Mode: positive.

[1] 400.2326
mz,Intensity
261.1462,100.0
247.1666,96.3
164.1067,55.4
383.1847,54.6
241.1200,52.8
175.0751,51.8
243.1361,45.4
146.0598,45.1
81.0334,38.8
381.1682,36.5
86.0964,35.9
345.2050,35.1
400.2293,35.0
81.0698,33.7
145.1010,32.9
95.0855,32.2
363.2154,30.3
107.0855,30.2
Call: Tentative composition C20H34NO7+. A better scan would help confirm this. It comes off at 3.7 min.

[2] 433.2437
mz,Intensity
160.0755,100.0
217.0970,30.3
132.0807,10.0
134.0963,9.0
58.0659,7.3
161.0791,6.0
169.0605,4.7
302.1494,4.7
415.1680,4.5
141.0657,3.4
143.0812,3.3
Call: Tentative composition C22H33N4O5+. It comes off at 3.7 min.
Peak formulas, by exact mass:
  302.1494 C16H20N3O3+
  217.0970 C12H13N2O2+
  169.0605 C7H9N2O3+
  160.0755 C10H10NO+
  134.0963 C9H12N+
  132.0807 C9H10N+
  58.0659 C3H8N+
Structure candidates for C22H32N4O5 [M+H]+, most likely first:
  CC(C)CC1NC(=O)C(C)N(C)C(=O)CNC(=O)C(C(O)c2ccccc2)N(C)C1=O: 22%
  other: 78%

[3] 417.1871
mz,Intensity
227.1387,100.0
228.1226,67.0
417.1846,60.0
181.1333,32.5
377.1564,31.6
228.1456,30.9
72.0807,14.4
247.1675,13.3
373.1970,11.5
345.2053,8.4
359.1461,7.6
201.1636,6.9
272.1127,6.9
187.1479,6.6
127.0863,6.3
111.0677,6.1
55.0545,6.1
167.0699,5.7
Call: Mass differences fit CO2 to 373.1970. Fragments with one fitting formula: 127.0863 C6H11N2O+, 72.0807 C4H10N+, 55.0545 C4H7+. Tentative formulas, best first: C19H25N6O5+, score 0.49; C19H33N2O4S2+, score 0.32. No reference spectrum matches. It comes off at 3.7 min.

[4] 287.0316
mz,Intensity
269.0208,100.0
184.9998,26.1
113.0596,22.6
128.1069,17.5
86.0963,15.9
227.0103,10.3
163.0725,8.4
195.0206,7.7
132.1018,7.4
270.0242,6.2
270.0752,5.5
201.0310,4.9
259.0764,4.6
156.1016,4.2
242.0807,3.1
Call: Mass differences fit H2O to 269.0208, C2H4O2 to 227.0103. Fragments with one fitting formula: 113.0596 C6H9O2+, 86.0963 C5H12N+. No formula scored well. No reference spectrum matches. It comes off at 3.7 min.

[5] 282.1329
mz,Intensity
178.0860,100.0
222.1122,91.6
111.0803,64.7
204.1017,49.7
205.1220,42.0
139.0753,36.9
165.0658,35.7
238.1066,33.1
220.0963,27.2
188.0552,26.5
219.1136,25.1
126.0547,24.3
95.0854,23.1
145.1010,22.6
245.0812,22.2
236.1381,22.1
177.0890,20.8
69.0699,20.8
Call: Likely calcium adduct ion: CaC8H24N3O5+. It comes off at 3.7 min.

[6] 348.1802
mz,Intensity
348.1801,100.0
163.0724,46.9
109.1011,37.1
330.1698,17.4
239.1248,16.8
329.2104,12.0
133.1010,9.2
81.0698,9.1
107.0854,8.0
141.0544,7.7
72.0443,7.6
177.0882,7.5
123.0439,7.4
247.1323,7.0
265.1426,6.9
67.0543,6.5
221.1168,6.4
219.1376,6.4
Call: C19H26NO5+; most likely C19H25NO5 as [M+H]+. No structure assigned. It comes off at 3.7 min.
Peak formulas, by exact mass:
  348.1801 precursor
  330.1698 C19H24NO4+
  265.1426 C15H21O4+
  247.1323 C15H19O3+
  221.1168 C13H17O3+
  219.1376 C14H19O2+
  141.0544 C7H9O3+
  133.1010 C10H13+
  123.0439 C7H7O2+
  109.1011 C8H13+
  107.0854 C8H11+
  81.0698 C6H9+
  72.0443 C3H6NO+
  67.0543 C5H7+

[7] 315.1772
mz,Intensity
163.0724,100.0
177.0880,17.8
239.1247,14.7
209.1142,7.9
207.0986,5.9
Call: Tentative composition C12H23N6O4+. Another ion of the same compound would help confirm this. It comes off at 3.7 min.
Peak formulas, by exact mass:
  239.1247 C9H15N6O2+
  209.1142 C8H13N6O+
  163.0724 C6H7N6+

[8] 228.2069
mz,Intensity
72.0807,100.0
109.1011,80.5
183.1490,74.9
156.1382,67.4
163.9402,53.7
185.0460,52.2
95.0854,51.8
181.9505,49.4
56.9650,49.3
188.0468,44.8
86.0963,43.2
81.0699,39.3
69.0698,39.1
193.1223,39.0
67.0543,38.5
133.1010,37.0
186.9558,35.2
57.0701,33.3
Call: Ion formula C12H26N3O+; adduct and structure open. A better scan would help confirm this. It comes off at 3.7 min.
Peak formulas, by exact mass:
  183.1490 C10H19N2O+
  156.1382 C9H18NO+
  109.1011 C8H13+
  95.0854 C7H11+
  86.0963 C5H12N+
  81.0699 C6H9+
  72.0807 C4H10N+
  69.0698 C5H9+
  67.0543 C5H7+
  57.0701 C4H9+

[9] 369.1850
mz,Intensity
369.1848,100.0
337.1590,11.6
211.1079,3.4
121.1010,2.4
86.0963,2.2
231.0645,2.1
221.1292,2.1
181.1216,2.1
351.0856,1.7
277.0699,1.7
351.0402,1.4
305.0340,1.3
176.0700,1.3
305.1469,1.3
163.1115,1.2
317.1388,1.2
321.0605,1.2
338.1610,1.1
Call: Mass differences fit CH4O to 337.1590. Fragments with one fitting formula: 163.1115 C11H15O+, 86.0963 C5H12N+. No formula scored well. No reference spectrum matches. It comes off at 3.8 min.

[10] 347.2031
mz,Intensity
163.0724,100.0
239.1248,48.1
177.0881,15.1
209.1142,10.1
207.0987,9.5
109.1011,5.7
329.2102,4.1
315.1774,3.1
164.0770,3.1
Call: Tentatively COCNc1nc(N(COC)COC)nc(N(COC)COC)n1 (C13H26N6O5, [M+H]+). Likely class: Triazines. It comes off at 3.8 min.
Peak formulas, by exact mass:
  177.0881 C7H9N6+
  163.0724 C6H7N6+
  109.1011 C8H13+
Structure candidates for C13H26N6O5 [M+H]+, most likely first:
  COCNc1nc(N(COC)COC)nc(N(COC)COC)n1: 68%
  other: 32%

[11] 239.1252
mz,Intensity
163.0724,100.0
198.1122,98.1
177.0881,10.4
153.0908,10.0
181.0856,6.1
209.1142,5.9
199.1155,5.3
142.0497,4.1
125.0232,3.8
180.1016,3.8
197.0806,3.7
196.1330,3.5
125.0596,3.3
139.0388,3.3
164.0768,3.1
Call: Tentative composition C11H20NaO4+. Another ion of the same compound would help confirm this. It comes off at 3.8 min.
Peak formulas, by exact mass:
  209.1142 C10H18NaO3+
  177.0881 C9H14NaO2+
  163.0724 C8H12NaO2+
  153.0908 C9H13O2+

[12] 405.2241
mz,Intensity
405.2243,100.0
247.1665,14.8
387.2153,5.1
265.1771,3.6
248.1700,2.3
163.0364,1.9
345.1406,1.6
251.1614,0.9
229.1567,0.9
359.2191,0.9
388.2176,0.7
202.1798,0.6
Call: C21H34NaO6+; most likely C21H34O6 as [M+Na]+. No structure assigned. It comes off at 3.8 min.
Peak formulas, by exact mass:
  405.2243 precursor
  359.2191 C20H32NaO4+
  265.1771 C14H26NaO3+
  251.1614 C13H24NaO3+
  247.1665 C14H24NaO2+
  229.1567 C14H22NaO+
  163.0364 C7H8NaO3+
Structure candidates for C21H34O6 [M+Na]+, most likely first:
  BCA 6, CC(CCC(O)C(C)(C)O)C1=CCC(C)(O)C1CC1=C(O)C(O)CCC1=O: 10%
  Bicycloalternarene B, CC(=CCCC(C)(O)C1CC2=C(CCC(O)C2=O)O1)CCC(O)C(C)(C)O: 5%
  Bicycloalternarene A, CC(C)=CCCC(C)(O)C(O)CCC(C)(O)C1CC2=C(CCC(O)C2=O)O1: 4%
  other: 81%

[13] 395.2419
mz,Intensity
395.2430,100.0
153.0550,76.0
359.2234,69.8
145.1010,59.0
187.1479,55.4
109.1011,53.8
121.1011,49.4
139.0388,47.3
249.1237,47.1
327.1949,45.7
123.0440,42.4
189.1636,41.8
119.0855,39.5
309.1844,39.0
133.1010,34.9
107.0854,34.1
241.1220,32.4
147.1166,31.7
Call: C22H35O6+; most likely C22H34O6 as [M+H]+. No structure assigned. Likely class: Prenol lipids. It comes off at 3.8 min.
Peak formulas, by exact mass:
  395.2430 precursor
  327.1949 C21H27O3+
  309.1844 C21H25O2+
  189.1636 C14H21+
  187.1479 C14H19+
  153.0550 C8H9O3+
  147.1166 C11H15+
  145.1010 C11H13+
  139.0388 C7H7O3+
  133.1010 C10H13+
  123.0440 C7H7O2+
  119.0855 C9H11+
  109.1011 C8H13+
  107.0854 C8H11+
Structure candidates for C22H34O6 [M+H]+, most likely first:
  Guignardone W, COC1CC(O)C2=C(CC3C(C(C)=CCC(O)C(C)(C)O)CCC3(C)O2)C1=O: 35%
  other: 65%

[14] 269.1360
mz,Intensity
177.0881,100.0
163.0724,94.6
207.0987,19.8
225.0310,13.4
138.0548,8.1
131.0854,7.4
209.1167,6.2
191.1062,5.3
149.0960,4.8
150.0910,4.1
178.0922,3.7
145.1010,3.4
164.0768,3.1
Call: Fragments with one fitting formula: 131.0854 C10H11+. No formula scored well. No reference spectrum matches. It comes off at 3.8 min.

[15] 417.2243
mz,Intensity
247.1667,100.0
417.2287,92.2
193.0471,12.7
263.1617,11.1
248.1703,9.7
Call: Tentative formulas, best first: C22H34NaO6+, score 0.10. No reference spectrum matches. It comes off at 3.8 min.

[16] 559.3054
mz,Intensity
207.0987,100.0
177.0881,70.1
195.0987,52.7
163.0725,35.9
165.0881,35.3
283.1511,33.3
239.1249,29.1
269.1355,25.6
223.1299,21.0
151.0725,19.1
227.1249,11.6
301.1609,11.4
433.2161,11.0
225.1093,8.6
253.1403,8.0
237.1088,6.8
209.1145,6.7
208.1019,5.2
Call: No formula scored well. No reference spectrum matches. It comes off at 3.9 min.

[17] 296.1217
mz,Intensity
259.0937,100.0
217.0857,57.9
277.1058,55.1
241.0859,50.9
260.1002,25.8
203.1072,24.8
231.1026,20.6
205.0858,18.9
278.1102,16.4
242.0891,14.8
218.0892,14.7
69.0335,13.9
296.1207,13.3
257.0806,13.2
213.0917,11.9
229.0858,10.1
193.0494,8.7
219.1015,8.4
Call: Mass differences fit 2 H2O to 260.1002. Fragments with one fitting formula: 69.0335 C4H5O+. No formula scored well. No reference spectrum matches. It comes off at 3.9 min.

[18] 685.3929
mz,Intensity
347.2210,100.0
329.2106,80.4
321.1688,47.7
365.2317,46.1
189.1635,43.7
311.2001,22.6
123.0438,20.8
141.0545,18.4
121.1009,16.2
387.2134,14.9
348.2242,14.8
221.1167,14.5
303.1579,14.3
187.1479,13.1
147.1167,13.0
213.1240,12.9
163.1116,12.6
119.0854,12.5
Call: Fragments with one fitting formula: 163.1116 C11H15O+, 147.1167 C11H15+, 141.0545 C7H9O3+, 123.0438 C7H7O2+, 119.0854 C9H11+. No formula scored well. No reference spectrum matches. It comes off at 3.9 min.

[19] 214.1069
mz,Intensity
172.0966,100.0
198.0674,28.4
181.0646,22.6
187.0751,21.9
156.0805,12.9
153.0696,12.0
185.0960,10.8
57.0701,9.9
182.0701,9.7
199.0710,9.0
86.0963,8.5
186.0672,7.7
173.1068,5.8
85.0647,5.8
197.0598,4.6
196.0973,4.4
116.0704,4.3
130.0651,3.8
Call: Ion formula C10H16NO4+; adduct and structure open. A better scan would help confirm this. It comes off at 3.9 min.

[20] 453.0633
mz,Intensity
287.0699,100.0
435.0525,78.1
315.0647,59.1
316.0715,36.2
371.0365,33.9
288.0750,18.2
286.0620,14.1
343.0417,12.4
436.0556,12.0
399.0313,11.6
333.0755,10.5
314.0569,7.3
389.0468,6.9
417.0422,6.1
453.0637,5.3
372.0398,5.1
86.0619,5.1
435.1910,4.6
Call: C23H17O8S+; most likely C23H16O8S as [M+H]+. No structure assigned. It comes off at 3.9 min.
Peak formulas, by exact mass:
  453.0637 precursor
  435.0525 C23H15O7S+
  417.0422 C23H13O6S+
  389.0468 C22H13O5S+
  343.0417 C21H11O3S+
  333.0755 C20H13O5+
  315.0647 C20H11O4+
  287.0699 C19H11O3+
  286.0620 C19H10O3+•

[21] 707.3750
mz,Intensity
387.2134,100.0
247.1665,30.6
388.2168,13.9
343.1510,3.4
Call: Tentative formulas, best first: C39H56NaO10+, score 0.54. Top candidate: [M+Na]+ of C39H56O10. Under C39H56NaO10+: fragment formulas: 387.2134 C21H32NaO5+, 247.1665 C14H24NaO2+. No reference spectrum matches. It comes off at 3.9 min.

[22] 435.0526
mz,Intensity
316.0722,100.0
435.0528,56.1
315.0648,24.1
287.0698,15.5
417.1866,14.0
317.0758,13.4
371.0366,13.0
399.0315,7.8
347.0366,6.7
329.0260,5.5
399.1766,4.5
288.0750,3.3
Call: Tentative composition C23H15O7S+. Another ion of the same compound would help confirm this. It comes off at 3.9 min.
Peak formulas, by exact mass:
  435.0528 precursor
  347.0366 C20H11O4S+
  316.0722 C20H12O4+•
  315.0648 C20H11O4+
  287.0698 C19H11O3+

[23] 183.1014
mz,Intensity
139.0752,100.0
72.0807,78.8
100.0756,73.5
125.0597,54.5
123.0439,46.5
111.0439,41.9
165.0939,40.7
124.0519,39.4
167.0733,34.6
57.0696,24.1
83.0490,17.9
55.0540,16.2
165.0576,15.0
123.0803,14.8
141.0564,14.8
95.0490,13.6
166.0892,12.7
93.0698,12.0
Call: Mass differences fit C2H4O2 to 123.0803. Fragments with one fitting formula: 139.0752 C8H11O2+, 125.0597 C7H9O2+, 123.0803 C8H11O+, 123.0439 C7H7O2+, 111.0439 C6H7O2+, 95.0490 C6H7O+, 93.0698 C7H9+, 83.0490 C5H7O+, 72.0807 C4H10N+, 57.0696 C4H9+, 55.0540 C4H7+. No formula scored well. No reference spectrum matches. It comes off at 3.9 min.

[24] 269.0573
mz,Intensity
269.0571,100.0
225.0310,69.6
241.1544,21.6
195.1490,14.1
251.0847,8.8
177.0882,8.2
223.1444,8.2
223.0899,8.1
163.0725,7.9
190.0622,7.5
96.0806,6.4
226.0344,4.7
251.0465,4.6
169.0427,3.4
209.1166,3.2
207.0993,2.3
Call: C13H14ClO4+; most likely C13H13ClO4 as [M+H]+. No structure assigned. Likely class: Benzopyrans. A better scan would help confirm this. It comes off at 3.9 min.
Peak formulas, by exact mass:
  269.0571 precursor
  251.0465 C13H12ClO3+
  225.0310 C11H10ClO3+
  190.0622 C11H10O3+•
Structure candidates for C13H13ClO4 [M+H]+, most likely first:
  Cc1cc(O)c2c(=O)cc(CC(C)O)oc2c1Cl: 19%
  Cc1cc(O)c(Cl)c2oc(CC(C)O)cc(=O)c12 (in silico): 3%
  other: 78%

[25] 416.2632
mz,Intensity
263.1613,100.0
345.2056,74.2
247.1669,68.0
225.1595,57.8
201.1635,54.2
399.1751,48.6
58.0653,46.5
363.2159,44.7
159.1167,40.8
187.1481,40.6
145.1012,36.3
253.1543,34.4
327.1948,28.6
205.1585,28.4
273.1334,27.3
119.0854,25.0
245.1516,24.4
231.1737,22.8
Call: Tentative composition C21H38NO7+. It comes off at 4.0 min.
Peak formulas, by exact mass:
  363.2159 C21H31O5+
  345.2056 C21H29O4+
  327.1948 C21H27O3+
  273.1334 C13H21O6+
  205.1585 C14H21O+
  201.1635 C15H21+
  187.1481 C14H19+
  159.1167 C12H15+
  145.1012 C11H13+
  119.0854 C9H11+

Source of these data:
Organism or sample type: Alternaria
Mass spectrometer: Q Exactive
Extract: ethyl acetate
Time: 3 weeks
Method: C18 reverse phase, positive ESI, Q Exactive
Material: fungal culture extract
Data set: Chemical and Genetic Fungal Diversity
Keywords: LCMS, ALTERNARIA
